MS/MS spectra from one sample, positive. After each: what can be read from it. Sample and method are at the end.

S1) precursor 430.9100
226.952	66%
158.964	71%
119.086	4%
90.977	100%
Reads as inorganic or metal-containing ion. Confidence 0.80. Observed at 10.8 min.

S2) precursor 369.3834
369.384	65% (C23H49N2O+ (precursor))
325.329	30%
324.326	100% (C21H42NO+ (C2H7N lost))
227.128	20%
165.091	10%
133.086	4%
121.065	16%
89.060	6%
85.101	5% (C6H13+)
[M+H]+ of C23H48N2O; a weak lead is Stearamidopropyl dimethylamine, CCCCCCCCCCCCCCCCCC(=O)NCCCN(C)C or something close to it. Likely class: Fatty Acyls. Confidence 0.62. Observed at 10.8 min.
Possible structures for C23H48N2O [M+H]+ (probability): Stearamidopropyl dimethylamine, CCCCCCCCCCCCCCCCCC(=O)NCCCN(C)C (62%); N-[3-(dimethylamino)propyl]-16-methylheptadecanamide, CC(C)CCCCCCCCCCCCCCC(=O)NCCCN(C)C (11%); none of these (27%)

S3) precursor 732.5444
177.113	19% (C8H17O4+)
133.086	42% (C6H13O3+)
117.091	11% (C6H13O2+)
89.060	100% (C4H9O2+)
87.044	15% (C4H7O2+)
85.101	11% (C6H13+)
[M+NH4]+ of C36H74O13; a weak lead is CCCCCCCCCCCCOCCOCCOCCOCCOCCOCCOCCOCCOCCOCCOCCOCCO or something close to it. Likely class: Organooxygen compounds. Confidence 0.53. Observed at 10.8 min.
Possible structures for C36H74O13 [M+NH4]+ (probability): CCCCCCCCCCCCOCCOCCOCCOCCOCCOCCOCCOCCOCCOCCOCCOCCO (53%); none of these (47%)

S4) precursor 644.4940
257.247	6% (C16H33O2+)
177.112	20% (C8H17O4+)
133.086	54% (C6H13O3+)
117.091	9% (C6H13O2+)
89.060	100% (C4H9O2+)
87.044	8% (C4H7O2+)
85.101	15% (C6H13+)
[M+NH4]+ of C32H66O11; a weak lead is CCCCCCCCCCCCOCCOCCOCCOCCOCCOCCOCCOCCOCCOCCO or something close to it. Likely class: Organooxygen compounds. Confidence 0.67. Observed at 10.8 min.
Possible structures for C32H66O11 [M+NH4]+ (probability): CCCCCCCCCCCCOCCOCCOCCOCCOCCOCCOCCOCCOCCOCCO (67%); CC(C)CC(C)CC(CC(C)C)OCCOCCOCCOCCOCCOCCOCCOCCOCCOCCO (3%); none of these (30%)

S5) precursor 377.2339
263.958	4%
242.848	6%
195.971	8%
191.037	8% (C7H11O4S+)
184.889	10%
156.139	14%
119.016	100% (C4H7O2S+)
105.001	57% (C3H5O2S+)
90.977	7%
89.060	11%
87.044	12% (C4H7O2+)
85.101	19% (C6H13+)
85.065	17% (C5H9O+)
Likely formula C19H36O5S ([M+H]+, ion C19H37O5S+). Likely class: Carboxylic acids and derivatives. Confidence 0.88. Observed at 10.8 min.

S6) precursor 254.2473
254.247	100% (C16H32NO+ (precursor))
237.222	27% (C16H29O+ (NH3 lost))
219.211	31% (C16H27+ (H2O + NH3 lost))
213.037	52%
186.888	17%
185.889	18%
129.070	16%
123.117	22% (C9H15+)
109.101	24% (C8H13+)
97.101	39% (C7H13+)
97.065	19% (C6H9O+)
95.085	31% (C7H11+)
83.086	47% (C6H11+)
81.070	23% (C6H9+)
Composition C16H32NO+; not identified further. Confidence 1.00. Observed at 10.8 min.

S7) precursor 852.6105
806.536	13% (C42H78O14+•)
321.240	9%
277.216	70% (C18H29O2+)
233.190	61% (C16H25O+)
175.097	23% (C8H15O4+)
165.090	12% (C10H13O2+)
149.096	27% (C10H13O+)
147.080	34% (C10H11O+)
133.086	44% (C6H13O3+)
131.070	43% (C6H11O3+)
121.065	28% (C8H9O+)
90.977	9%
89.060	67% (C4H9O2+)
87.044	100% (C4H7O2+)
Best ion formula, uncertain: C44H86NO14+. Confidence 0.55. Observed at 10.8 min.

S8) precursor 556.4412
539.415	9% (C28H59O9+ (NH3 lost))
371.228	6% (C16H35O9+)
301.273	4% (C18H37O3+)
257.247	7% (C16H33O2+)
226.952	4%
177.112	20% (C8H17O4+)
134.089	5%
133.086	59% (C6H13O3+)
117.091	7% (C6H13O2+)
97.101	4% (C7H13+)
90.063	5%
89.060	100% (C4H9O2+)
87.044	12% (C4H7O2+)
85.101	17% (C6H13+)
[M+NH4]+ of C28H58O9; a weak lead is Octaethylene glycol monododecyl ether, CCCCCCCCCCCCOCCOCCOCCOCCOCCOCCOCCOCCO or something close to it. Likely class: Organooxygen compounds. Confidence 0.58. Observed at 10.9 min.
Possible structures for C28H58O9 [M+NH4]+ (probability): Octaethylene glycol monododecyl ether, CCCCCCCCCCCCOCCOCCOCCOCCOCCOCCOCCOCCO (58%); none of these (42%)

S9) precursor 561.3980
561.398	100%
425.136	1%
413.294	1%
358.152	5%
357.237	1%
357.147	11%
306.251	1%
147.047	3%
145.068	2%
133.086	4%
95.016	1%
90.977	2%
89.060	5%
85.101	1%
Composition C28H58NaO9+; not identified further. This ion alone may not settle the call. Observed at 10.9 min.

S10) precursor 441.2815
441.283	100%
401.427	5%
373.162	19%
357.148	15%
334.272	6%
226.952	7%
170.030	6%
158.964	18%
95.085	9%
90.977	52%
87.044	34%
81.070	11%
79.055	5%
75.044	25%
Composition C22H42NaO7+; not identified further. This ion alone may not settle the call. Observed at 10.9 min.

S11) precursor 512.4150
496.393	4%
495.389	10% (C26H55O8+ (NH3 lost))
327.201	8% (C14H31O8+)
301.273	5%
257.247	6% (C16H33O2+)
177.112	16% (C8H17O4+)
134.089	4%
133.086	56% (C6H13O3+)
117.091	5% (C6H13O2+)
90.063	4%
89.060	100% (C4H9O2+)
85.101	17% (C6H13+)
[M+NH4]+ of C26H54O8; probably Dodecylheptaglycol, CCCCCCCCCCCCOCCOCCOCCOCCOCCOCCOCCO or a near isomer. Likely class: Organooxygen compounds. Confidence 0.70. Observed at 10.9 min.
Possible structures for C26H54O8 [M+NH4]+ (probability): Dodecylheptaglycol, CCCCCCCCCCCCOCCOCCOCCOCCOCCOCCOCCO (70%); none of these (30%)

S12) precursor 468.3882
452.366	6%
451.363	15% (C24H51O7+ (NH3 lost))
283.175	13% (C12H27O7+)
257.247	6% (C16H33O2+)
177.112	15%
133.086	52%
90.063	4%
89.060	100%
85.101	16% (C6H13+)
Likely formula C24H50O7 ([M+NH4]+, ion C24H54NO7+). Likely class: Organooxygen compounds. Confidence 0.81. Observed at 10.9 min.
Possible structures for C24H50O7 [M+NH4]+ (probability): Hexaethylene glycol monododecyl ether, CCCCCCCCCCCCOCCOCCOCCOCCOCCOCCO (38%); CCCCCCCCCCC(C)OCCOCCOCCOCCOCCOCCO (in silico) (5%); none of these (57%)

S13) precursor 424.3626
408.340	7%
407.337	22% (C22H47O6+ (NH3 lost))
357.147	10%
257.247	4%
239.149	21% (C10H23O6+)
177.112	10%
151.097	4% (C6H15O4+)
133.086	54%
90.063	5%
89.060	100%
85.101	17% (C6H13+)
[M+NH4]+ of C22H46O6; probably Laureth-5, CCCCCCCCCCCCOCCOCCOCCOCCOCCO or a near isomer. Likely class: Organooxygen compounds. Confidence 0.81. Observed at 10.9 min.
Possible structures for C22H46O6 [M+NH4]+ (probability): Laureth-5, CCCCCCCCCCCCOCCOCCOCCOCCOCCO (81%); none of these (19%)

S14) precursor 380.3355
364.314	11%
363.311	33% (C20H43O5+ (NH3 lost))
352.194	7%
196.126	5%
195.123	41% (C8H19O5+)
177.112	12%
151.097	6% (C6H15O4+)
134.089	4%
133.086	43%
107.070	8% (C4H11O3+)
90.063	5%
89.060	100%
85.101	17% (C6H13+)
[M+NH4]+ of C20H42O5; probably 3,6,9,12-Tetraoxatetracosan-1-ol, CCCCCCCCCCCCOCCOCCOCCOCCO or a near isomer. Likely class: Organooxygen compounds. Confidence 0.82. Observed at 10.9 min.
Possible structures for C20H42O5 [M+NH4]+ (probability): 3,6,9,12-Tetraoxatetracosan-1-ol, CCCCCCCCCCCCOCCOCCOCCOCCO (82%); 2-[2-[2-[2-(3-methylundecoxy)ethoxy]ethoxy]ethoxy]ethanol, CCCCCCCCC(C)CCOCCOCCOCCOCCO (6%); none of these (12%)

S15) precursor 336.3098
320.286	4%
319.283	15% (C18H39O4+ (NH3 lost))
152.100	6%
151.097	66% (C6H15O4+)
133.086	27%
109.101	6% (C8H13+)
107.070	5% (C4H11O3+)
97.101	5% (C7H13+)
95.086	9% (C7H11+)
90.063	5%
89.060	100%
85.101	16% (C6H13+)
83.086	6% (C6H11+)
81.070	7% (C6H9+)
[M+NH4]+ of C18H38O4; probably Triethylene Glycol Monododecyl Ether, CCCCCCCCCCCCOCCOCCOCCO or a near isomer. Confidence 0.77. Observed at 10.9 min.
Possible structures for C18H38O4 [M+NH4]+ (probability): Triethylene Glycol Monododecyl Ether, CCCCCCCCCCCCOCCOCCOCCO (77%); 2-[2-[2-(3-methylundecoxy)ethoxy]ethoxy]ethanol, CCCCCCCCC(C)CCOCCOCCOCCO (3%); none of these (20%)

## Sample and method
Source given for the study: environmental samples
MS platform: Q Exactive
Study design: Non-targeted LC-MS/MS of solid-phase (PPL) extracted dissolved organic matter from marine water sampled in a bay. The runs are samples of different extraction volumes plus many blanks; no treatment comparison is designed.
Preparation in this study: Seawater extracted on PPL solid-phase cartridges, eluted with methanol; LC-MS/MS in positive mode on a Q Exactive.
Extract: PPL solid-phase extraction
Method: positive mode
Material: seawater dissolved organic matter
Data set: Marine DOM Hawaii K-Bay Survey
MassIVE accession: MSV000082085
